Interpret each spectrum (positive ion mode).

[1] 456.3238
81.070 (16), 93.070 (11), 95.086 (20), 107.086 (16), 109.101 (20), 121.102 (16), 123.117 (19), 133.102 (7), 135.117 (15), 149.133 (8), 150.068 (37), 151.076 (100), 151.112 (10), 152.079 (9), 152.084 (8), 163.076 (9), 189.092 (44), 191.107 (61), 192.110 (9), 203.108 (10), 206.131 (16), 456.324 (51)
Fragments with one fitting formula: 149.133 C11H17+, 135.117 C10H15+, 133.102 C10H13+, 123.117 C9H15+, 121.102 C9H13+, 109.101 C8H13+, 107.086 C8H11+, 95.086 C7H11+, 93.070 C7H9+, 81.070 C6H9+. Ranked ion formulas (unconfirmed): C27H42N3O3+ (93% of fragment height). Elutes at 5.8 min.

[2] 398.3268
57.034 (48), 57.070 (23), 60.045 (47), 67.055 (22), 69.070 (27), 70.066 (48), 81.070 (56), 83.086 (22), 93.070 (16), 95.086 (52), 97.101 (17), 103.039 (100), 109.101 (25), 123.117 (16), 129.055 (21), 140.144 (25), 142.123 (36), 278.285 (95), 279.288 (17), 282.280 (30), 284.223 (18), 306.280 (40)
Best ion formula, uncertain: C23H44NO4+. Elutes at 5.8 min.
Peaks: 57.034 = C3H5O+ | 57.070 = C4H9+ | 60.045 = C2H6NO+ | 67.055 = C5H7+ | 69.070 = C5H9+ | 70.066 = C4H8N+ | 81.070 = C6H9+ | 83.086 = C6H11+ | 93.070 = C7H9+ | 95.086 = C7H11+ | 97.101 = C7H13+ | 103.039 = C4H7O3+ | 109.101 = C8H13+ | 123.117 = C9H15+ | 129.055 = C6H9O3+ | 140.144 = C9H18N+ | 142.123 = C8H16NO+ | 278.285 = C19H36N+ | 282.280 = C18H36NO+ | 284.223 = C16H30NO3+ | 306.280 = C20H36NO+

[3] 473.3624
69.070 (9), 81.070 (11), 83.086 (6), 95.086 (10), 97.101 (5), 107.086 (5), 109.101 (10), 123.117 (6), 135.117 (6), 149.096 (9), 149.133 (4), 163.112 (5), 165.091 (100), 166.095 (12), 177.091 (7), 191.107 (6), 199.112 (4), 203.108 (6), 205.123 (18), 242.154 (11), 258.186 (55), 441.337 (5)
Fragments with one fitting formula: 149.096 C10H13O+, 135.117 C10H15+, 123.117 C9H15+, 109.101 C8H13+, 97.101 C7H13+, 95.086 C7H11+, 83.086 C6H11+, 81.070 C6H9+, 69.070 C5H9+. Elutes at 5.9 min.

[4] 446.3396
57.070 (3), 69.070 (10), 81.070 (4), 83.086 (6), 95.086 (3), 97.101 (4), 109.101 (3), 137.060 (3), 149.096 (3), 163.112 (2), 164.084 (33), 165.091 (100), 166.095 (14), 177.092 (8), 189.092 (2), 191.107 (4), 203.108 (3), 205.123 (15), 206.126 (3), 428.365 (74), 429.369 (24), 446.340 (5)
Fragments with one fitting formula: 83.086 C6H11+, 69.070 C5H9+. Elutes at 5.9 min.

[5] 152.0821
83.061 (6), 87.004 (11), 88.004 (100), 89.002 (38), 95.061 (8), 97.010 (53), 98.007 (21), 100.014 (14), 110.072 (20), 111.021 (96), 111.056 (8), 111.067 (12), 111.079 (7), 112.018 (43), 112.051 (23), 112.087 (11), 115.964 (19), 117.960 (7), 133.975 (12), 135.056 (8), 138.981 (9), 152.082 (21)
Best ion formula, uncertain: C7H10N3O+. The call may need more than this one scan. Some main peaks are unassigned, so the spectrum may be mixed. Elutes at 5.9 min.

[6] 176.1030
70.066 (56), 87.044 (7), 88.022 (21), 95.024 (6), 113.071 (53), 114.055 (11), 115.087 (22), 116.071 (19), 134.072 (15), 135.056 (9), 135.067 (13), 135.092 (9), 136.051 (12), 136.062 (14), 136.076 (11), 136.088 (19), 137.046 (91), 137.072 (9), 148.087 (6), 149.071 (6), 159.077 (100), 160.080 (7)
[M+H]+ of C6H13N3O3; best candidate, uncertain: Citrulline, NC(=O)NCCCC(N)C(=O)O. Likely class: Carboxylic acids and derivatives. Elutes at 6.0 min.
Peaks: 70.066 = C4H8N+ | 87.044 = C4H7O2+ | 95.024 = C4H3N2O+ | 113.071 = C5H9N2O+ | 114.055 = C5H8NO2+ | 115.087 = C5H11N2O+ | 116.071 = C5H10NO2+ | 159.077 = C6H11N2O3+
Candidates for C6H13N3O3 [M+H]+, with the chance of each: Citrulline, NC(=O)NCCCC(N)C(=O)O 58% | none of these 42%

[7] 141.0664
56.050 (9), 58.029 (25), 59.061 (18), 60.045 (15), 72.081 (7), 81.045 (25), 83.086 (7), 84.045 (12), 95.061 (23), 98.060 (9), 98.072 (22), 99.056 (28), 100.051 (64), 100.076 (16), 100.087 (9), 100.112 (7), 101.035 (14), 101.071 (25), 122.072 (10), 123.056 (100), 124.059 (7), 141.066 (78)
Ion C6H9N2O2+, likely [M+H]+ of C6H8N2O2; structure open. Elutes at 6.0 min.
Peaks: 56.050 = C3H6N+ | 58.029 = C2H4NO+ | 59.061 = C2H7N2+ | 60.045 = C2H6NO+ | 81.045 = C4H5N2+ | 84.045 = C4H6NO+ | 95.061 = C5H7N2+ | 98.060 = C5H8NO+ | 99.056 = C4H7N2O+ | 101.035 = C3H5N2O2+ | 123.056 = C6H7N2O+ | 141.066 = C6H9N2O2+ precursor
Candidates for C6H8N2O2 [M+H]+, with the chance of each: imidazole propionate, O=C(O)CCc1c[nH]cn1 11% | none of these 89%

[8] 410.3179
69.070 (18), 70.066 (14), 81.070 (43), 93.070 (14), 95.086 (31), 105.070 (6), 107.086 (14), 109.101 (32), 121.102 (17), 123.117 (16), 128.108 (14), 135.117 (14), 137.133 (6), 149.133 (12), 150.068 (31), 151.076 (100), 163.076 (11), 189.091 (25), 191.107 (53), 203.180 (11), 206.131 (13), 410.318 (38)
Fragments with one fitting formula: 149.133 C11H17+, 137.133 C10H17+, 135.117 C10H15+, 128.108 C7H14NO+, 123.117 C9H15+, 121.102 C9H13+, 109.101 C8H13+, 107.086 C8H11+, 105.070 C8H9+, 95.086 C7H11+, 93.070 C7H9+, 81.070 C6H9+, 70.066 C4H8N+, 69.070 C5H9+. Elutes at 6.0 min.

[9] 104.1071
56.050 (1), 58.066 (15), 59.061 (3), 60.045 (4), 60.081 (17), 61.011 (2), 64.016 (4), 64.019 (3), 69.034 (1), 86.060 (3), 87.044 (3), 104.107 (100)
[M]+ of C5H14NO; best candidate, uncertain: Choline, C[N+](C)(C)CCO. Likely class: Organonitrogen compounds. Elutes at 6.1 min.
Peaks: 58.066 = C3H8N+ | 60.045 = C2H6NO+ | 60.081 = C3H10N+ | 104.107 = C5H14NO+ precursor
Candidates for C5H14NO [M]+, with the chance of each: Choline, C[N+](C)(C)CCO 64% | none of these 36%

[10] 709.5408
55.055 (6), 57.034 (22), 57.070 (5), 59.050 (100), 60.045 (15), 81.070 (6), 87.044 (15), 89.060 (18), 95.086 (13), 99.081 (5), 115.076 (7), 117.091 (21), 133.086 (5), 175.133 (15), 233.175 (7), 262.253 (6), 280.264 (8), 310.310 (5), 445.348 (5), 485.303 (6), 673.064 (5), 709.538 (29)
Ion C40H78KO7+, likely [M+K]+ of C40H78O7; structure open. This ion alone may not settle the call. Elutes at 6.2 min.
Peaks: 55.055 = C4H7+ | 57.034 = C3H5O+ | 57.070 = C4H9+ | 59.050 = C3H7O+ | 81.070 = C6H9+ | 87.044 = C4H7O2+ | 95.086 = C7H11+ | 99.081 = C6H11O+ | 115.076 = C6H11O2+ | 117.091 = C6H13O2+ | 175.133 = C9H19O3+ | 233.175 = C12H25O4+ | 445.348 = C27H50KO2+ | 709.538 = C40H78KO7+ precursor

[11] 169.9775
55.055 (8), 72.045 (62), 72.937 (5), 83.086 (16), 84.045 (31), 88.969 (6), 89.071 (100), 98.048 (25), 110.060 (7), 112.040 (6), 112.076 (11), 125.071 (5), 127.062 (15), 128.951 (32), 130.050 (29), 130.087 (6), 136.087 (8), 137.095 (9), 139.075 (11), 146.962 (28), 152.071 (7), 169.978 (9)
Unknown. Elutes at 6.3 min.

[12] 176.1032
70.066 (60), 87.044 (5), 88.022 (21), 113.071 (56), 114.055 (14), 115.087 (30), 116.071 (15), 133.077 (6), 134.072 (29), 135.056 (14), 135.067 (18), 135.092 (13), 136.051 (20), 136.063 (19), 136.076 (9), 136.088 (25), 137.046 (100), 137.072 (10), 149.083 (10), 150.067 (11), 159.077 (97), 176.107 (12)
The ion is C6H14N3O3+. Elutes at 6.4 min.

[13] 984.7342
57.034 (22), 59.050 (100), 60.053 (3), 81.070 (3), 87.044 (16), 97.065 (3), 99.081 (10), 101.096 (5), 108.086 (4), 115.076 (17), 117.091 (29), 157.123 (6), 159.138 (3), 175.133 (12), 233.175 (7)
Fragments with one fitting formula: 117.091 C6H13O2+, 115.076 C6H11O2+, 101.096 C6H13O+, 99.081 C6H11O+, 87.044 C4H7O2+, 59.050 C3H7O+, 57.034 C3H5O+. Elutes at 6.6 min.

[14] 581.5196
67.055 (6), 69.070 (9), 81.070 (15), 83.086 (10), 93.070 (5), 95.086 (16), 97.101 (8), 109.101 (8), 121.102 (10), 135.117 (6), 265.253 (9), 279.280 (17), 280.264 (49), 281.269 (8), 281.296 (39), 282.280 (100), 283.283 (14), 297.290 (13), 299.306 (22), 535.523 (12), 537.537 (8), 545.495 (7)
Fragments with one fitting formula: 135.117 C10H15+, 121.102 C9H13+, 109.101 C8H13+, 97.101 C7H13+, 95.086 C7H11+, 83.086 C6H11+, 81.070 C6H9+, 69.070 C5H9+, 67.055 C5H7+. Elutes at 6.6 min.

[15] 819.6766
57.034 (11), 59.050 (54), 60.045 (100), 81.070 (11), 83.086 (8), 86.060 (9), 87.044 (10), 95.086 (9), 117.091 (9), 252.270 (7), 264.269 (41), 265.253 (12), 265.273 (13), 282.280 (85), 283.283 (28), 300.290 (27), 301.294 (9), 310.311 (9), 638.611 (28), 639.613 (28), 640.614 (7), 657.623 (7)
A weak lead: HexCer 40:0;O4, C46H91NO10, [M+H]+. The selected precursor is its M+1 isotope peak. Elutes at 6.7 min.

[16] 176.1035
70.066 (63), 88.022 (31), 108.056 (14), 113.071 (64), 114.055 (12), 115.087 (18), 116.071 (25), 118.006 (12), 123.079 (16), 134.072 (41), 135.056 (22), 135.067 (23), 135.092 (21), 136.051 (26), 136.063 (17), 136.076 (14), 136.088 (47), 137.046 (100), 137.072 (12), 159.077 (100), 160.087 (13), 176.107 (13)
The ion is C6H14N3O3+. Elutes at 6.8 min.

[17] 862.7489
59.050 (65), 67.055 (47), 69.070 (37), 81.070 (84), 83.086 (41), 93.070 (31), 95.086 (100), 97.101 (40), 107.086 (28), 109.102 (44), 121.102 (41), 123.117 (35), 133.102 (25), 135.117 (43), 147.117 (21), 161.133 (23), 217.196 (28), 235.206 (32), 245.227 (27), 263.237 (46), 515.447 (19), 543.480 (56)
Best ion formula, uncertain: C53H100NO7+. Elutes at 7.1 min.
Peaks: 59.050 = C3H7O+ | 67.055 = C5H7+ | 69.070 = C5H9+ | 81.070 = C6H9+ | 83.086 = C6H11+ | 93.070 = C7H9+ | 95.086 = C7H11+ | 97.101 = C7H13+ | 107.086 = C8H11+ | 109.102 = C8H13+ | 121.102 = C9H13+ | 123.117 = C9H15+ | 133.102 = C10H13+ | 135.117 = C10H15+ | 147.117 = C11H15+ | 161.133 = C12H17+ | 217.196 = C16H25+ | 235.206 = C16H27O+ | 245.227 = C18H29+ | 263.237 = C18H31O+ | 515.447 = C34H59O3+ | 543.480 = C36H63O3+

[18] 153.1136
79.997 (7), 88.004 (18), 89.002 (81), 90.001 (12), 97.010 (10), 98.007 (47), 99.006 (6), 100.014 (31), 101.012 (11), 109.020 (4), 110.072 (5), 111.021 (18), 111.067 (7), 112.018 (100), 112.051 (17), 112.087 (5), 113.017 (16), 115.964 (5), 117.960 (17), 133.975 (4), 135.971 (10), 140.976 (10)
Best ion formula, uncertain: C7H13N4+. Some main peaks are unassigned, so the spectrum may be mixed. Elutes at 7.5 min.

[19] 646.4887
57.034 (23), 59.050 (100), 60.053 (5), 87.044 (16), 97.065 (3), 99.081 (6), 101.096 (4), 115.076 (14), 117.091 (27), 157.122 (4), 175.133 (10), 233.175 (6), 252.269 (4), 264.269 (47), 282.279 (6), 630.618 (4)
Ranked ion formulas (unconfirmed): C35H68NO9+ (89% of fragment height). Assuming C35H68NO9+: assigned ions: 282.279 C18H36NO+, 264.269 C18H34N+, 252.269 C17H34N+, 233.175 C12H25O4+, 175.133 C9H19O3+, 157.122 C9H17O2+, 117.091 C6H13O2+, 115.076 C6H11O2+, 101.096 C6H13O+, 99.081 C6H11O+, 87.044 C4H7O2+, 59.050 C3H7O+, 57.034 C3H5O+. Elutes at 7.6 min.

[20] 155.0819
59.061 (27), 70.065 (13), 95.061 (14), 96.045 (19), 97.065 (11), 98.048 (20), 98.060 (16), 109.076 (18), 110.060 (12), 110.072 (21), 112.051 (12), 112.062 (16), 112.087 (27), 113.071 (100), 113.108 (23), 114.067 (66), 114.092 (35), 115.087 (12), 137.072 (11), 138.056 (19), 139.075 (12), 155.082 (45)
Ion C7H11N2O2+, likely [M+H]+ of C7H10N2O2; structure open. Elutes at 7.7 min.
Peaks: 59.061 = C2H7N2+ | 70.065 = C4H8N+ | 95.061 = C5H7N2+ | 96.045 = C5H6NO+ | 97.065 = C6H9O+ | 98.060 = C5H8NO+ | 109.076 = C6H9N2+ | 110.060 = C6H8NO+ | 113.071 = C5H9N2O+ | 137.072 = C7H9N2O+ | 138.056 = C7H8NO2+ | 155.082 = C7H11N2O2+ precursor

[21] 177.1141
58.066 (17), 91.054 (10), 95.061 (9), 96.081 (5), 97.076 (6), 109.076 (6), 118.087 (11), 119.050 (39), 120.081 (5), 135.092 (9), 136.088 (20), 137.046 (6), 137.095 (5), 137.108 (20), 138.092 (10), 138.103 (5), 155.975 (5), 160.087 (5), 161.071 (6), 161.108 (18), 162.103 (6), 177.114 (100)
The ion is C9H13N4+. Elutes at 7.7 min.
Peaks: 58.066 = C3H8N+ | 91.054 = C7H7+ | 95.061 = C5H7N2+ | 96.081 = C6H10N+ | 97.076 = C5H9N2+ | 109.076 = C6H9N2+ | 120.081 = C8H10N+ | 135.092 = C8H11N2+ | 136.088 = C7H10N3+ | 137.095 = C7H11N3+• | 137.108 = C8H13N2+ | 138.103 = C7H12N3+ | 160.087 = C9H10N3+ | 177.114 = C9H13N4+ precursor

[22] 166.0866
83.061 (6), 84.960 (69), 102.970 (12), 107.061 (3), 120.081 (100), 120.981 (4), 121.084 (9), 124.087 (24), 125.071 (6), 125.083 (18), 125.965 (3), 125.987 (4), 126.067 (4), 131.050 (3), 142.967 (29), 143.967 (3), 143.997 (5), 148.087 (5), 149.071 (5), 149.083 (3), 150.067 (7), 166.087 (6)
Likely Phenylalanine, NC(Cc1ccccc1)C(=O)O or a close isomer (C9H11NO2, [M+H]+). Elutes at 7.7 min.

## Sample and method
Organism or sample type: Mus musculus
Instrument: Q-Exactive
Genotype: Apoe knockout
Material: feces
Study: ApoEKO IHC mousegut
